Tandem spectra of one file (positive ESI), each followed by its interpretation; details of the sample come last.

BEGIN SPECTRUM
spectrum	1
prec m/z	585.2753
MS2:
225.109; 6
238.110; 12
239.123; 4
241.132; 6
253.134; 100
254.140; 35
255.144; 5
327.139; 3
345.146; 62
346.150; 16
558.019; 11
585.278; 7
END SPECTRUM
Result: Fragment formulas: 253.134 C16H17N2O+, 225.109 C7H17N2O6+. Likely formula C33H36N4O6 ([M+H]+, ion C33H37N4O6+). Class: Tetrapyrroles and derivatives. Retention 348 s.
Candidates for C33H36N4O6 [M+H]+, with the chance of each: C=CC1=C(C)C(=Cc2[nH]c(Cc3[nH]c(C=C4NC(=O)C(C)=C4CCC(=O)O)c(CCC(=O)O)c3C)c(C)c2C=C)NC1=O (14%) | C=CC1=C(C)C(=O)NC1=Cc1[nH]c(Cc2[nH]c(C=C3NC(=O)C(C)=C3CCC(=O)O)c(CCC(=O)O)c2C)c(C=C)c1C (7%) | C=C=c1c(C)c(O)[nH]c1=Cc1[nH]c(Cc2[nH]c(C=c3[nH]c(O)c(C)c3=CCC(=O)O)c(CCC(=O)O)c2C)c(C)c1C=C (4%) | something else (75%)

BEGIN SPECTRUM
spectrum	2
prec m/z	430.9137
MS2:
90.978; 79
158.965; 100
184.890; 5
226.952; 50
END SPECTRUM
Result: Likely inorganic or metal-containing ion. Retention 732 s.

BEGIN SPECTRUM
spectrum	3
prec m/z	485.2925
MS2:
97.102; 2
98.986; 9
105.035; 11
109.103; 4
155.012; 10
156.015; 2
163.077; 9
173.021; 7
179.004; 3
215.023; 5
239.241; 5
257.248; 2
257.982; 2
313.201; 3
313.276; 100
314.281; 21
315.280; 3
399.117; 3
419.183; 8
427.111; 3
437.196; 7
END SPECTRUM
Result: A weak lead: LPG 16:0, C22H45O9P, [M+H]+. A better scan would help confirm this. Retention 406 s.

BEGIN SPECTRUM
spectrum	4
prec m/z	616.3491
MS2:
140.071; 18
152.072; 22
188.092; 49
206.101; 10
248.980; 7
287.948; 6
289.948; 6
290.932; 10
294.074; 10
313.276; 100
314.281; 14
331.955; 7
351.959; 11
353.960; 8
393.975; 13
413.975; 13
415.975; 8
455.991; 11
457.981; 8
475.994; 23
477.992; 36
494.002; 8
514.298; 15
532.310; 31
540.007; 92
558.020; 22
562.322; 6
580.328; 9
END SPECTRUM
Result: Likely formula C27H54NO12P ([M+H]+, ion C27H55NO12P+). Retention 379 s.

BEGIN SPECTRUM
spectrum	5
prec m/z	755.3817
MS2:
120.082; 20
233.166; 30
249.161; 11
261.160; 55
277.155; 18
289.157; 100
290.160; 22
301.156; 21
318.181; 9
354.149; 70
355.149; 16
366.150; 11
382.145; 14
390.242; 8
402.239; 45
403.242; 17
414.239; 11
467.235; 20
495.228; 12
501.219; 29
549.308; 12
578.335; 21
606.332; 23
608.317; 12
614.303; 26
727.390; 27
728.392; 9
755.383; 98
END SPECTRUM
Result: Precursor loses CO to 727.390. Likely formula C38H54N6O8S ([M+H]+, ion C38H55N6O8S+). Retention 311 s.

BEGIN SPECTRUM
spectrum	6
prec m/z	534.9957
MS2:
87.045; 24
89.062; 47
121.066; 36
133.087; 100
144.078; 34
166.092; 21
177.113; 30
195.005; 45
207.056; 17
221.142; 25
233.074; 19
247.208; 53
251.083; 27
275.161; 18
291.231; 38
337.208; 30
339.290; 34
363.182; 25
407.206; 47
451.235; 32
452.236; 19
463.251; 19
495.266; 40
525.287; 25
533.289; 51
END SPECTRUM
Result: Small ions: 89.062 C4H9O2+, 87.045 C4H7O2+. No confident formula. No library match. Retention 417 s.

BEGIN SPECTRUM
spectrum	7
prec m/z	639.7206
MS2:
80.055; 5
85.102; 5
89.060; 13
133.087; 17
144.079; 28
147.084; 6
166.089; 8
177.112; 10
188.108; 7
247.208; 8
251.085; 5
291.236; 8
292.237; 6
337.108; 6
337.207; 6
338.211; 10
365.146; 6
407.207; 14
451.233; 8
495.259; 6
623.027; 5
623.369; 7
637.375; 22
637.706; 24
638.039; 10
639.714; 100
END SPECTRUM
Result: Small ions: 89.060 C4H9O2+, 85.102 C6H13+. No confident formula. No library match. Retention 414 s.

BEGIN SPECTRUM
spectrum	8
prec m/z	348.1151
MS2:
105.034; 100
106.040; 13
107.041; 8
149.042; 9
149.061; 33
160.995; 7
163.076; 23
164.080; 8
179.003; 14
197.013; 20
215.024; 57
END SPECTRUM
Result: No confident formula. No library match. Retention 406 s.

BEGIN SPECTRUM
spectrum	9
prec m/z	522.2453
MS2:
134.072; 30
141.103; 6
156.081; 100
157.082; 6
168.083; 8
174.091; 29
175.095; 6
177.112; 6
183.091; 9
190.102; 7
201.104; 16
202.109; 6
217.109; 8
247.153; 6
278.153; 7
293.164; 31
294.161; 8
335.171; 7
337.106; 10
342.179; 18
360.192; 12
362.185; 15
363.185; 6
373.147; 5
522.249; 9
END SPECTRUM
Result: Precursor loses C6H10O5 to 360.192, C6H12O6 to 342.179. Likely formula C25H35N3O9 ([M+H]+, ion C25H36N3O9+). A better scan would help confirm this. Retention 195 s.
Candidates for C25H35N3O9 [M+H]+, with the chance of each: O=C(CNC(Cc1ccccc1)C(=O)N1CCCC1C(=O)N1CCCC1C(=O)O)C(O)C(O)C(O)CO (in silico) (10%) | O=C(O)C1CCCN1C(=O)C1CCCN1C(=O)C(Cc1ccccc1)NCC1(O)OC(CO)C(O)C1O (in silico) (3%) | something else (87%)

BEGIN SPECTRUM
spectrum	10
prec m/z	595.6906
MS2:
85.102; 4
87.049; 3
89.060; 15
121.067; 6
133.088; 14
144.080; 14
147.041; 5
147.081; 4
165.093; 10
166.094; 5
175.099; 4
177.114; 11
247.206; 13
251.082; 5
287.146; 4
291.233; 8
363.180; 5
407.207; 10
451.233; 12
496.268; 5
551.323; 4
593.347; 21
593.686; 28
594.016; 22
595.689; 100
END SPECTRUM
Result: Small ions: 89.060 C4H9O2+, 85.102 C6H13+. No confident formula. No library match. Retention 416 s.

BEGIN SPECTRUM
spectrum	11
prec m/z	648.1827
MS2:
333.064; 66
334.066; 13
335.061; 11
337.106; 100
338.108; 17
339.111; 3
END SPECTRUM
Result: No confident formula. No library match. Retention 233 s.

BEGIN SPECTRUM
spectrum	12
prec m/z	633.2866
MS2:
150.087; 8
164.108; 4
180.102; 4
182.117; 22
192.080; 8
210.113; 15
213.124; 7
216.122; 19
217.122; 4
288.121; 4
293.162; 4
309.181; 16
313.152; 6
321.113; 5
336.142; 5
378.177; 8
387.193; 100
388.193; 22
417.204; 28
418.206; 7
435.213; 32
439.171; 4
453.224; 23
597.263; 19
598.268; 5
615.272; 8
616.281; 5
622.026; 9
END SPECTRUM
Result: Precursor loses 2 H2O to 597.263, C6H12O6 to 453.224, C12H20O10 to 309.181. No confident formula. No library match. Retention 182 s.

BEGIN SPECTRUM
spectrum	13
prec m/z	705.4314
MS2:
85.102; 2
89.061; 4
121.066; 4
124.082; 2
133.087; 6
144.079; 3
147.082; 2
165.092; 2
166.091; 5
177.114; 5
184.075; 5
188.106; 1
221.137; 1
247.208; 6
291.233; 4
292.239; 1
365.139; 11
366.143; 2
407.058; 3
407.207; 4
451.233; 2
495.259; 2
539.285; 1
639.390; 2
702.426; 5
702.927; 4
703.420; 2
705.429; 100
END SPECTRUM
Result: Small ions: 89.061 C4H9O2+, 85.102 C6H13+. No confident formula. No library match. Retention 420 s.

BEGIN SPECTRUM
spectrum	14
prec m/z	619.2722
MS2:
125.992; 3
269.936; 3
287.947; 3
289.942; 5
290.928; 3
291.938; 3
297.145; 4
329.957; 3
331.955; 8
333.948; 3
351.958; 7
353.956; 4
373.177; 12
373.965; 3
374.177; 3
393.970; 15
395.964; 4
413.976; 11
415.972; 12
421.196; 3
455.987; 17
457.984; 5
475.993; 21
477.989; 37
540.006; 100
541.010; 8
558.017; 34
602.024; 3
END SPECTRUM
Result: Ion formula probably C27H43N2O14+. A better scan would help confirm this. Some main peaks are unassigned, so the spectrum may be mixed. Retention 102 s.

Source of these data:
Species: Homo sapiens
Mass spectrometer: maXis
Study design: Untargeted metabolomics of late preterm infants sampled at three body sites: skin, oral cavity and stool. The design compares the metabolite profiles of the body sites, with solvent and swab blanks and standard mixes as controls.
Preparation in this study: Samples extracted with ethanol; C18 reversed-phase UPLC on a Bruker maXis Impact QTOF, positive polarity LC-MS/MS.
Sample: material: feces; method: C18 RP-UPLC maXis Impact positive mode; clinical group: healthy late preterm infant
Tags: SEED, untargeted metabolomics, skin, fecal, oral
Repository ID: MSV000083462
